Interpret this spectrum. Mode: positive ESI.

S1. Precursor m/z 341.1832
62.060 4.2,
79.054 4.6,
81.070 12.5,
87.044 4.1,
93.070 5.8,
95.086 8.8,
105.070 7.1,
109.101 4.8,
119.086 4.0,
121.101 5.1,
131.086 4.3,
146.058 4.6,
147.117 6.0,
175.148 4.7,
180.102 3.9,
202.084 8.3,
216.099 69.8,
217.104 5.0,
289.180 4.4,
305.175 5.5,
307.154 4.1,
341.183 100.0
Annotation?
Ion C18H26N2NaO3+, likely [M+Na]+ of C18H26N2O3; structure open. Retention 3.7 min.
Assigned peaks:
341.183: C18H26N2NaO3+ (precursor)
289.180: C18H25O3+ loss of HN2Na
216.099: C11H15NNaO2+
202.084: C10H13NNaO2+
180.102: C10H14NO2+
175.148: C13H19+
147.117: C11H15+
146.058: C7H9NNaO+
131.086: C10H11+
121.101: C9H13+
119.086: C9H11+
109.101: C8H13+
105.070: C8H9+
95.086: C7H11+
93.070: C7H9+
87.044: C4H7O2+
81.070: C6H9+
79.054: C6H7+
62.060: C2H8NO+

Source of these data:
Sample origin: Homo sapiens
Instrument: Q Exactive
Preparation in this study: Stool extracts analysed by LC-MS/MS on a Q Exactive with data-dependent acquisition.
Study design: The design supports comparisons over treatment time and between disease groups.
Material: feces
Clinical group: Crohn's disease
Time: week 3
Project: Untargeted Metabolomics Samples UCSD
Accession: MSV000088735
